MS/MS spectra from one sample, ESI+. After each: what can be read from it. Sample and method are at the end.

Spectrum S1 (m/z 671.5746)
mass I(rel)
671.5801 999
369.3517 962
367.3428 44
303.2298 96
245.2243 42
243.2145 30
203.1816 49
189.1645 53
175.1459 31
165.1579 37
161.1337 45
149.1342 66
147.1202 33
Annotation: Probably CE 20:5, C47H74O2, as [M+H]+. Estimated probability 0.73. RT 9.2 min.
Annotated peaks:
161.1337: C12H17+
189.1645: C14H21+
303.2298: C20H31O2+
369.3517: C27H45+
671.5801: C47H75O2+ precursor

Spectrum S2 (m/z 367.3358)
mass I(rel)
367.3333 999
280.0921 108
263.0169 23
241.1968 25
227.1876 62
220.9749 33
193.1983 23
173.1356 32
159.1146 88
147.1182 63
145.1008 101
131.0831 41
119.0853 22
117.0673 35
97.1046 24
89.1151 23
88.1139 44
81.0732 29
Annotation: Ion formula C27H43+; adduct and structure open. A better scan would help confirm this. RT 9.3 min.

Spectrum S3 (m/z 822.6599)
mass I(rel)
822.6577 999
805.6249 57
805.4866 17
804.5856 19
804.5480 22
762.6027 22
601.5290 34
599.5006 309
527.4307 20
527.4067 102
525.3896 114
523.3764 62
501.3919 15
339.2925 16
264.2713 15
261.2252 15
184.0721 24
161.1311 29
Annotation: Likely formula C52H84O6 ([M+NH4]+, ion C52H88NO6+). Class: Glycerolipids. Estimated probability 0.85. RT 9.2 min.
Annotated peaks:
501.3919: C32H53O4+
523.3764: C34H51O4+
527.4067: C34H55O4+
527.4307: C31H59O6+
599.5006: C39H67O4+
762.6027: C49H80NO5+
822.6577: C52H88NO6+ precursor

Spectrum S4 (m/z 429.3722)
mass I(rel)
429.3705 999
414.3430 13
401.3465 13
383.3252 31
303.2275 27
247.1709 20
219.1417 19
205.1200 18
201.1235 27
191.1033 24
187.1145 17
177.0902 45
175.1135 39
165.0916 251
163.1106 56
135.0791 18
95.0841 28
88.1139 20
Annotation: Ion formula C29H49O2+; adduct and structure open. A better scan would help confirm this. Estimated probability 0.97. RT 9.2 min.
Annotated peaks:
163.1106: C11H15O+
165.0916: C10H13O2+
177.0902: C11H13O2+
247.1709: C16H23O2+
429.3705: C29H49O2+ precursor

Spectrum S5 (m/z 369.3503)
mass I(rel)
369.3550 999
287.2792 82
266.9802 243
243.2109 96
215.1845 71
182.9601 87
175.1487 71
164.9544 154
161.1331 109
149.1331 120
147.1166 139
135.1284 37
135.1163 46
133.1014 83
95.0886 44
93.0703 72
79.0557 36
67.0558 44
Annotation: Ion formula C27H45+; adduct and structure open. May be an in-source fragment. RT 9.2 min.

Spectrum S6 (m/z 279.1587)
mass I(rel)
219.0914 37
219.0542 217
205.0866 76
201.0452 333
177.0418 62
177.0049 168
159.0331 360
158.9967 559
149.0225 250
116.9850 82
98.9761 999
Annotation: Probably not a sample metabolite as such: calcium adduct ion, CaC10H27N2O4+. Estimated probability 0.73. RT 9.4 min.

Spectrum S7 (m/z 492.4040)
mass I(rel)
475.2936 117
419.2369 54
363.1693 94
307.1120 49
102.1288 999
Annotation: Tentative composition C30H54NO4+. A better scan would help confirm this. Estimated probability 0.80. RT 9.1 min.

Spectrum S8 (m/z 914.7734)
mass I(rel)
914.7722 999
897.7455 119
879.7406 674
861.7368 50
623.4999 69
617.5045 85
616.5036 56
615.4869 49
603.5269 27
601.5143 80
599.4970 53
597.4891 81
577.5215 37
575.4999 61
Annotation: Losses from the precursor: NH3 to 897.7455, H2O + NH3 to 879.7406. RT 9.2 min.

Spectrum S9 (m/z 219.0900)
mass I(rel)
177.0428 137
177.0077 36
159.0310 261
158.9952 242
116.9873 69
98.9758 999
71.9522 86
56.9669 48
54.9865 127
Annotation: Reads as metal adduct ion. Estimated probability 0.71. RT 9.4 min.

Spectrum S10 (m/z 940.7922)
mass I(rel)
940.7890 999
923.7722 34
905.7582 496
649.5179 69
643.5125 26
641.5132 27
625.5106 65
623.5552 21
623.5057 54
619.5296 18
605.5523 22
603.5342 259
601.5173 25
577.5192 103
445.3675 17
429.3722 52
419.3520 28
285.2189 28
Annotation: Tentative composition C59H106NO7+. RT 9.4 min.
Annotated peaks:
419.3520: C27H47O3+
429.3722: C29H49O2+
577.5192: C37H69O4+
601.5173: C39H69O4+
603.5342: C39H71O4+
605.5523: C39H73O4+
623.5057: C41H67O4+
625.5106: C40H67NO4+•
641.5132: C41H69O5+
905.7582: C59H101O6+
923.7722: C59H103O7+
940.7890: C59H106NO7+ precursor

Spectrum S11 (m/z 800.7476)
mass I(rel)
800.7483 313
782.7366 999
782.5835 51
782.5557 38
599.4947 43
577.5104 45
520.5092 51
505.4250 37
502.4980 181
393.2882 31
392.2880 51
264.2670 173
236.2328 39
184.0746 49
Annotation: Likely formula C52H97NO4 ([M+H]+, ion C52H98NO4+). Estimated probability 0.89. RT 9.5 min.
Annotated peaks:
184.0746: C12H10NO+
264.2670: C18H34N+
502.4980: C34H64NO+
520.5092: C34H66NO2+
782.7366: C52H96NO3+
800.7483: C52H98NO4+ precursor
Structure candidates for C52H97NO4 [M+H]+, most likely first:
CCCCCC=CCC=CCCCCCCCC(=O)OCC(NC(=O)CCCCCCCCCCCCCCC)C(O)C=CCCCCCCCCCCCCC (in silico), p=0.18
none of these, p=0.82

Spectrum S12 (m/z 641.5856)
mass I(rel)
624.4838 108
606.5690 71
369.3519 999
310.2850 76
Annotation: Formula candidates: C43H77O3+ 0.53. If right, neutral C43H76O3, [M+H]+. RT 9.4 min.

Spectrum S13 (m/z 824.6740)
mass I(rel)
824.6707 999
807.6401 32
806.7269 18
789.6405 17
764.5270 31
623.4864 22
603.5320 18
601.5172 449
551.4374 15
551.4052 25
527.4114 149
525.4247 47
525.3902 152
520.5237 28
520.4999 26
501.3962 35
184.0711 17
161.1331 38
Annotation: Tentative composition C52H90NO6+. RT 9.5 min.
Annotated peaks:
161.1331: C12H17+
501.3962: C32H53O4+
525.3902: C34H53O4+
527.4114: C34H55O4+
601.5172: C39H69O4+
603.5320: C39H71O4+
824.6707: C52H90NO6+ precursor

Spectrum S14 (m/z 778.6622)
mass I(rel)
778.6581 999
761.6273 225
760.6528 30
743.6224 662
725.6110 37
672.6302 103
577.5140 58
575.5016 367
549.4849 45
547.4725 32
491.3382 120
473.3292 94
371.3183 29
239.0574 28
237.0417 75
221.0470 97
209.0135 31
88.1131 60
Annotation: Losses from the precursor: H2O + NH3 to 743.6224. Low-mass fragments fit 88.1131 C5H14N+. RT 9.0 min.

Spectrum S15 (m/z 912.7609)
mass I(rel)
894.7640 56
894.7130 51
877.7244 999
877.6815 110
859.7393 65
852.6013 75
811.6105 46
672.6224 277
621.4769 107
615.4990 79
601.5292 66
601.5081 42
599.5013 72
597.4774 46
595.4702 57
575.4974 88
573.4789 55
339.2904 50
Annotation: Tentative composition C57H102NO7+. RT 9.0 min.
Annotated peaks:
339.2904: C21H39O3+
595.4702: C39H63O4+
599.5013: C39H67O4+
615.4990: C39H67O5+
621.4769: C37H65O7+
859.7393: C54H99O7+
877.7244: C57H97O6+

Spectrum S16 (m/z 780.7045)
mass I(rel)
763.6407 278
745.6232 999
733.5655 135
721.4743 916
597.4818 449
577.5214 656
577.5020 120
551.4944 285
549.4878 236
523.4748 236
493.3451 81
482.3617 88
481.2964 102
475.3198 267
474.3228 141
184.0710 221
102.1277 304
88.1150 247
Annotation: Ion formula C48H94NO6+; adduct and structure open. A better scan would help confirm this. RT 9.3 min.

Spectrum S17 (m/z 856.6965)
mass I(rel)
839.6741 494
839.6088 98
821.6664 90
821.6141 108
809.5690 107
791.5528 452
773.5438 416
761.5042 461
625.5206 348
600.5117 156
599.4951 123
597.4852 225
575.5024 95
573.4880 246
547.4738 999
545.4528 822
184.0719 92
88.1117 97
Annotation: Tentative composition C53H94NO7+. RT 9.3 min.
Annotated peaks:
545.4528: C35H61O4+
547.4738: C35H63O4+
573.4880: C37H65O4+
575.5024: C37H67O4+
597.4852: C39H65O4+
599.4951: C38H65NO4+•
600.5117: C39H68O4+•
625.5206: C41H69O4+
821.6664: C53H89O6+
839.6741: C53H91O7+

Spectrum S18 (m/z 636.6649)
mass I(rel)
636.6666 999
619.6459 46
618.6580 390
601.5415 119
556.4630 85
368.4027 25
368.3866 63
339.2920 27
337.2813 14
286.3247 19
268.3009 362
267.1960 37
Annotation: Tentatively N-[(2S,3R)-3-hydroxyoctadecan-2-yl]tetracosanamide, CCCCCCCCCCCCCCCCCCCCCCCC(=O)NC(C)C(O)CCCCCCCCCCCCCCC or a related isomer (C42H85NO2, [M+H]+). Estimated probability 0.50. RT 9.4 min.
Annotated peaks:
268.3009: C18H38N+
368.3866: C24H50NO+
618.6580: C42H84NO+
636.6666: C42H86NO2+ precursor
Structure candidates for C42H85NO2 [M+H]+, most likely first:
N-[(2S,3R)-3-hydroxyoctadecan-2-yl]tetracosanamide, CCCCCCCCCCCCCCCCCCCCCCCC(=O)NC(C)C(O)CCCCCCCCCCCCCCC, p=0.50
N-(1-hydroxyoctadecan-2-yl)tetracosanamide, CCCCCCCCCCCCCCCCCCCCCCCC(=O)NC(CO)CCCCCCCCCCCCCCCC, p=0.05
none of these, p=0.45

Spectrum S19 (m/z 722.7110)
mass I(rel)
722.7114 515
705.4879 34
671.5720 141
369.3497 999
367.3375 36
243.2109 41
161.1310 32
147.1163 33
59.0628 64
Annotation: Formula candidates: C50H92NO+ 0.51; C45H92N3O3+ 0.08. If C50H92NO+: fragments: 369.3497 C27H45+, 243.2109 C18H27+. RT 9.1 min.

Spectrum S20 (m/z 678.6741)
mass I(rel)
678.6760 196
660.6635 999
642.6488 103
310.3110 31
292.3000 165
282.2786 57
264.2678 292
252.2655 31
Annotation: A weak lead: Cer 44:1;O2, C44H87NO3, [M+H]+. Estimated probability 0.67. RT 9.4 min.
Annotated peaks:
264.2678: C18H34N+
282.2786: C18H36NO+
292.3000: C20H38N+
660.6635: C44H86NO2+
678.6760: C44H88NO3+ precursor

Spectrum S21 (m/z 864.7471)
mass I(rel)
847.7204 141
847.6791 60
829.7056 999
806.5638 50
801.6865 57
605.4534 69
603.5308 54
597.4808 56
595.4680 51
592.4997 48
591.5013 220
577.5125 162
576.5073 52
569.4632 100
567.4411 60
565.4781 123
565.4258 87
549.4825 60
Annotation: Tentative composition C56H98NO5+. This ion alone may not settle the call. Estimated probability 0.51. RT 9.4 min.
Annotated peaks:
565.4258: C37H57O4+
567.4411: C37H59O4+
595.4680: C39H63O4+
603.5308: C39H71O4+
829.7056: C56H93O4+
847.7204: C56H95O5+

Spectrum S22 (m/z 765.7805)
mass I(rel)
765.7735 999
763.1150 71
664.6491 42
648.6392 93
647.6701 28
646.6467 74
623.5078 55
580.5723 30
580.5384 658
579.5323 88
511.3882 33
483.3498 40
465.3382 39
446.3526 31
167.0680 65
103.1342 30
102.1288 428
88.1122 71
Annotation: Low-mass fragments fit 102.1288 C6H16N+, 88.1122 C5H14N+. RT 9.2 min.

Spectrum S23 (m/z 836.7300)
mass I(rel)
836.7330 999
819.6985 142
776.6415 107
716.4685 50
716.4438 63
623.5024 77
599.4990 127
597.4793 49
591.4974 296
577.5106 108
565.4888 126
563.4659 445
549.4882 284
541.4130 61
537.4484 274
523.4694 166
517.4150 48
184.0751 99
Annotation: Tentative composition C51H98NO7+. Estimated probability 0.88. RT 9.3 min.
Annotated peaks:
184.0751: C12H10NO+
523.4694: C33H63O4+
537.4484: C33H61O5+
541.4130: C31H57O7+
549.4882: C35H65O4+
563.4659: C35H63O5+
577.5106: C36H67NO4+•
591.4974: C37H67O5+
836.7330: C51H98NO7+ precursor

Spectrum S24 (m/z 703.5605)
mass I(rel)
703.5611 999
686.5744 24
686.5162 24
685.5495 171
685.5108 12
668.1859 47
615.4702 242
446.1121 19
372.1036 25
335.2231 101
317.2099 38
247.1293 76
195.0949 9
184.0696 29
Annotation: Ion formula C45H76NaO4+; adduct and structure open. This ion alone may not settle the call. Estimated probability 0.98. RT 9.3 min.
Annotated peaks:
247.1293: C13H20NaO3+
335.2231: C20H31O4+
685.5495: C45H74NaO3+
703.5611: C45H76NaO4+ precursor

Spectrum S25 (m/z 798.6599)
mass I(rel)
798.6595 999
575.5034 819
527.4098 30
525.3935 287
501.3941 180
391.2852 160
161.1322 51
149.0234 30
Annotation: Tentative composition C50H88NO6+. RT 9.4 min.
Annotated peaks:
161.1322: C12H17+
391.2852: C24H39O4+
501.3941: C32H53O4+
525.3935: C34H53O4+
575.5034: C37H67O4+
798.6595: C50H88NO6+ precursor

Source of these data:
Organism or sample type: Homo sapiens
Time: visit 1
Material: plasma
Clinical group: metabolic syndrome
Study: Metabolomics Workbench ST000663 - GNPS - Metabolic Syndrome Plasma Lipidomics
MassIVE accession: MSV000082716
